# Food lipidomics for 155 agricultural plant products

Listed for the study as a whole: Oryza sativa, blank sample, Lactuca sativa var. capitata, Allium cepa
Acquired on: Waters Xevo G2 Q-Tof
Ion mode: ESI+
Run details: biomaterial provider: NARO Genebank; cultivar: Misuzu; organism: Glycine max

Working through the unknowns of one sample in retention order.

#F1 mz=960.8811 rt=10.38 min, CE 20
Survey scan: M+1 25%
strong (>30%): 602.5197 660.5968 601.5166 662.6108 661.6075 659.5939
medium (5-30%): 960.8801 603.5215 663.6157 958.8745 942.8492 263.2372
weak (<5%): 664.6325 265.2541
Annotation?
Composition C61H116NO6+; not identified further. Likely class: Glycerolipids. The selected precursor is its M+2 isotope peak. Estimated probability 0.94.

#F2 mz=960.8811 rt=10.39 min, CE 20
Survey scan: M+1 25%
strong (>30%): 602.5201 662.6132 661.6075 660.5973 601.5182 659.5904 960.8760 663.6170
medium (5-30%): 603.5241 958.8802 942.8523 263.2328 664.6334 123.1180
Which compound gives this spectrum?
Composition C61H116NO6+; not identified further. Likely class: Glycerolipids. The selected precursor is its M+2 isotope peak. Estimated probability 0.93.

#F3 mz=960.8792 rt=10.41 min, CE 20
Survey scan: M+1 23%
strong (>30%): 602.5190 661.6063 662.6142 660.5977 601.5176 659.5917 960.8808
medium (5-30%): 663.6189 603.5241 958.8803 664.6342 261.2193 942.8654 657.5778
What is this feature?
Composition C61H116NO6+; not identified further. Likely class: Glycerolipids. The selected precursor is its M+2 isotope peak. Estimated probability 0.96.

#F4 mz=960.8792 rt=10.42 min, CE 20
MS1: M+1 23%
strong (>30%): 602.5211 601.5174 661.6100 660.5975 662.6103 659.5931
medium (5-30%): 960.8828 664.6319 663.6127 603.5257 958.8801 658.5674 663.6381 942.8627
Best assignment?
Composition C61H116NO6+; not identified further. The selected precursor is its M+2 isotope peak. Estimated probability 0.91.

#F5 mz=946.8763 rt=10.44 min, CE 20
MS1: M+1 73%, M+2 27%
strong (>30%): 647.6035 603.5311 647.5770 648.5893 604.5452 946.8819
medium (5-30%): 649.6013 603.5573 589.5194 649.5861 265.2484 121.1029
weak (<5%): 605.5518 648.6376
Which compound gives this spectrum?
Composition C60H116NO6+; not identified further. A better scan would help confirm this. Estimated probability 0.97.
Peaks:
  m/z 946.8819 C60H116NO6+ (precursor)
  m/z 648.5893 C41H78NO4+
  m/z 647.6035 C42H79O4+
  m/z 605.5518 C39H73O4+
  m/z 603.5573 C36H75O6+
  m/z 603.5311 C39H71O4+
  m/z 589.5194 C38H69O4+

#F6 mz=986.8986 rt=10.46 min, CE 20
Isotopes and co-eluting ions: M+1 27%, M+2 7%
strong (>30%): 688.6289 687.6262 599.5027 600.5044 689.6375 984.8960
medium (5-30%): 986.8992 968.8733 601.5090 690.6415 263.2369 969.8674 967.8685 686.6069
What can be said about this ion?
Composition C63H118NO6+; not identified further. Likely class: Glycerolipids. The selected precursor is its M+2 isotope peak. Estimated probability 0.90.

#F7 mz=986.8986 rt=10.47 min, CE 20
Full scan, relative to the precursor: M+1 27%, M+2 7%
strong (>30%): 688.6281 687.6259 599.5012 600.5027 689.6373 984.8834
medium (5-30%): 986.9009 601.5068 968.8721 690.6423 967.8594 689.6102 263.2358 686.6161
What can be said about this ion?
Composition C63H118NO6+; not identified further. Likely class: Glycerolipids. The selected precursor is its M+2 isotope peak. Estimated probability 0.95.

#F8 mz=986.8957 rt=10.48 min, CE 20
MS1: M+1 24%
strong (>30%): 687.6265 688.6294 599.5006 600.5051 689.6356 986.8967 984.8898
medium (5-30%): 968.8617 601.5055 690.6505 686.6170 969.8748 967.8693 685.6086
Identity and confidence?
Tentative composition C63H118NO6+. Likely class: Glycerolipids. The selected precursor is its M+2 isotope peak. Estimated probability 0.89.

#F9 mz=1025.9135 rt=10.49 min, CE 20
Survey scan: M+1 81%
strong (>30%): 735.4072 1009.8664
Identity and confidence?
Tentative composition C65H121N2O6+. Another ion of the same compound would help confirm this.

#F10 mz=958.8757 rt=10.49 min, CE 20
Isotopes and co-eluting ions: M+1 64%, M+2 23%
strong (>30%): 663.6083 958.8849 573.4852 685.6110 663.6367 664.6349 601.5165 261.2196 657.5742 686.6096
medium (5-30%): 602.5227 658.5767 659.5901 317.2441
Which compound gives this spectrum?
Composition C61H116NO6+; not identified further. Likely class: Glycerolipids. Estimated probability 0.99.
Peaks:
  m/z 958.8849 C61H116NO6+ (precursor)
  m/z 686.6096 C44H80NO4+
  m/z 685.6110 C45H81O4+
  m/z 601.5165 C39H69O4+
  m/z 573.4852 C37H65O4+

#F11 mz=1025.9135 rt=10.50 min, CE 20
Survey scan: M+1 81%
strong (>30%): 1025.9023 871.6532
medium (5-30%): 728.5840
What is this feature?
Tentative composition C65H121N2O6+. Another ion of the same compound would help confirm this.

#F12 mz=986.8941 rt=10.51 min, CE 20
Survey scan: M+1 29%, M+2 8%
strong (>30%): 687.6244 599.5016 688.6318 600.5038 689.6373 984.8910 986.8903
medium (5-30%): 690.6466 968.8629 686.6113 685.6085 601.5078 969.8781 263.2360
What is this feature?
Composition C63H118NO6+; not identified further. Likely class: Glycerolipids. The selected precursor is its M+2 isotope peak. Estimated probability 0.92.

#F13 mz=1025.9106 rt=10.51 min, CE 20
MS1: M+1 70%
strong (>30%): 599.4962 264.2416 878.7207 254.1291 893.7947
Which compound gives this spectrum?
Tentative composition C65H121N2O6+. Another ion of the same compound would help confirm this. Estimated probability 0.52.
Peaks:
  m/z 893.7947 C59H105O5+ loss of C6H16N2O
  m/z 599.4962 C34H67N2O6+

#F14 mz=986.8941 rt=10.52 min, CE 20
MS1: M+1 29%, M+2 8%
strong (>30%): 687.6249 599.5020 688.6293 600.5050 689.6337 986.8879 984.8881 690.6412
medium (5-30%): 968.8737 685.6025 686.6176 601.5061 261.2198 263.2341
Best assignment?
Tentative composition C63H118NO6+. Likely class: Glycerolipids. The selected precursor is its M+2 isotope peak. Estimated probability 0.89.

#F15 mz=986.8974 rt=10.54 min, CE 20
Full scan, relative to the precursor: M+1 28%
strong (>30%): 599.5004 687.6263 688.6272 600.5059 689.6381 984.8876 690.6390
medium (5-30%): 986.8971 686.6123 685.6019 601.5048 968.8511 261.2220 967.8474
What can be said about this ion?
Composition C63H118NO6+; not identified further. Likely class: Glycerolipids. The selected precursor is its M+2 isotope peak. Estimated probability 0.94.

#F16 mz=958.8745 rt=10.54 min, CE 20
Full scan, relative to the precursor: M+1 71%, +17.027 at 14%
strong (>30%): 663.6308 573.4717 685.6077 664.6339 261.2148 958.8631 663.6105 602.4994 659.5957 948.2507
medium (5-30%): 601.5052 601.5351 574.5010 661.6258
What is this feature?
Tentative composition C61H116NO6+. A better scan would help confirm this.

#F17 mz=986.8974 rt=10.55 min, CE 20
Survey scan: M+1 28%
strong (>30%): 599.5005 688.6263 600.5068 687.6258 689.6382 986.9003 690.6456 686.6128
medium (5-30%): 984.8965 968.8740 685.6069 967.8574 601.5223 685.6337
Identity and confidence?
Composition C63H118NO6+; not identified further. Likely class: Glycerolipids. The selected precursor is its M+2 isotope peak. Estimated probability 0.94.

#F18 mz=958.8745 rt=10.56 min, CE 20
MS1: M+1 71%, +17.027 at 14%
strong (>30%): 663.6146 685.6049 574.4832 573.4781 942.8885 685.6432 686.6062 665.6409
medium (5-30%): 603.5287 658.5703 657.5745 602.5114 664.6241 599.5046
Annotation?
Tentative composition C61H116NO6+. Likely class: Glycerolipids. Estimated probability 0.88.
Peaks:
  m/z 665.6409 C43H85O4+
  m/z 664.6241 C42H82NO4+
  m/z 602.5114 C38H68NO4+
  m/z 574.4832 C36H64NO4+

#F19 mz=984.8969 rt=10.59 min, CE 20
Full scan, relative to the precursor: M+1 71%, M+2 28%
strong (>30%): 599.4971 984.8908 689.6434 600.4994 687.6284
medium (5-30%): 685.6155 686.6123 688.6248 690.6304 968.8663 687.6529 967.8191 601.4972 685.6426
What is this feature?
Composition C63H118NO6+; not identified further. Likely class: Glycerolipids. Estimated probability 1.00.
Peaks:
  m/z 984.8908 C63H118NO6+ (precursor)
  m/z 968.8663 C62H114NO6+ loss of CH4
  m/z 689.6434 C45H85O4+
  m/z 688.6248 C44H82NO4+
  m/z 687.6529 C42H87O6+
  m/z 687.6284 C45H83O4+
  m/z 686.6123 C44H80NO4+
  m/z 685.6155 C45H81O4+

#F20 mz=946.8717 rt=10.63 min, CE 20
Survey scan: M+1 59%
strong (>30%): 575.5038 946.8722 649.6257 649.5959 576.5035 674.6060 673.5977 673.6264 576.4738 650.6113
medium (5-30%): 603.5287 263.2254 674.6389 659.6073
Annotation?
Formula: undetermined. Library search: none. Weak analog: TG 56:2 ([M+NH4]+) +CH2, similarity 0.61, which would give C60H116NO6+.

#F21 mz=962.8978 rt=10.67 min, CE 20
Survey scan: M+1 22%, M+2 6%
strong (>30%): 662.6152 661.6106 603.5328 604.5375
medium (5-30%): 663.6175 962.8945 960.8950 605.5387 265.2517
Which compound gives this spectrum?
Composition C61H118NO6+; not identified further. The selected precursor is its M+2 isotope peak.

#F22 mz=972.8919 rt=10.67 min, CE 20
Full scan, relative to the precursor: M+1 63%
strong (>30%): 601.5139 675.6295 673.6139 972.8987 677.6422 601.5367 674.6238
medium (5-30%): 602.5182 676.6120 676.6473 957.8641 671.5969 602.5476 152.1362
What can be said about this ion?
Composition C62H118NO6+; not identified further. Estimated probability 0.98.
Peaks:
  m/z 972.8987 C62H118NO6+ (precursor)
  m/z 677.6422 C44H85O4+
  m/z 675.6295 C44H83O4+
  m/z 673.6139 C44H81O4+
  m/z 671.5969 C44H79O4+
  m/z 601.5367 C36H73O6+

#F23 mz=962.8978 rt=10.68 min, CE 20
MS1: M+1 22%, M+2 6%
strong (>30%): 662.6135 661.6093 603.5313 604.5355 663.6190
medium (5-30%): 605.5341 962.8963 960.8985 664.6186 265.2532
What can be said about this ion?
Composition C61H118NO6+; not identified further. Likely class: Glycerolipids. The selected precursor is its M+2 isotope peak. Estimated probability 0.97.

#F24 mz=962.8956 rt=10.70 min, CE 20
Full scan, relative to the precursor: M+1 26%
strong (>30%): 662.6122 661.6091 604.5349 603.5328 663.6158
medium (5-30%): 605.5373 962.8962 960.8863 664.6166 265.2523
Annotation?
Composition C61H118NO6+; not identified further. Likely class: Glycerolipids. The selected precursor is its M+2 isotope peak. Estimated probability 0.97.

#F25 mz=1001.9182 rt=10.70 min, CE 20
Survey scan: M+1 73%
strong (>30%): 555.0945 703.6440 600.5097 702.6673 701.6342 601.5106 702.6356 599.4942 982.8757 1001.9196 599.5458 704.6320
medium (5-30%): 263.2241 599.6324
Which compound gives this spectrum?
Composition C63H121N2O6+; not identified further. Another ion of the same compound would help confirm this. Estimated probability 0.93.
Peaks:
  m/z 702.6673 C42H88NO6+
  m/z 702.6356 C45H84NO4+
  m/z 599.5458 C40H71O3+
  m/z 263.2241 C14H31O4+

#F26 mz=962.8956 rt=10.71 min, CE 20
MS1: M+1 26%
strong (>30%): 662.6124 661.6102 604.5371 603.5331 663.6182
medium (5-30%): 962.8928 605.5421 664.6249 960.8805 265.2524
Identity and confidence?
Composition C61H118NO6+; not identified further. Likely class: Glycerolipids. The selected precursor is its M+2 isotope peak. Estimated probability 0.97.

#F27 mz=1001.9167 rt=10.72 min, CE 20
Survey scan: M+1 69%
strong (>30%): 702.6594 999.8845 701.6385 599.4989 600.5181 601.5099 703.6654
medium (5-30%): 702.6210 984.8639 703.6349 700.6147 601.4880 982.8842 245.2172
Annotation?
Tentative composition C63H121N2O6+. Another ion of the same compound would help confirm this. Estimated probability 0.90.
Peaks:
  m/z 703.6349 C44H83N2O4+
  m/z 702.6594 C42H88NO6+
  m/z 701.6385 C41H85N2O6+
  m/z 600.5181 C35H70NO6+
  m/z 599.4989 C34H67N2O6+

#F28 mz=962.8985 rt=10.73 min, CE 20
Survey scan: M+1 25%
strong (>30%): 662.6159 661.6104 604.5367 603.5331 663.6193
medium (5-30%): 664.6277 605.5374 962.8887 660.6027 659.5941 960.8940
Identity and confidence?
Composition C61H118NO6+; not identified further. Likely class: Glycerolipids. The selected precursor is its M+2 isotope peak. Estimated probability 0.97.

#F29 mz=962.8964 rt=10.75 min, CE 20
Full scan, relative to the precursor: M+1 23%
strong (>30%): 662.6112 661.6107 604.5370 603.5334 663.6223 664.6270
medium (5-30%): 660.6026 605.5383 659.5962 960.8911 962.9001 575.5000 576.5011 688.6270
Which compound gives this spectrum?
Composition C61H118NO6+; not identified further. Likely class: Glycerolipids. The selected precursor is its M+2 isotope peak. Estimated probability 0.97.
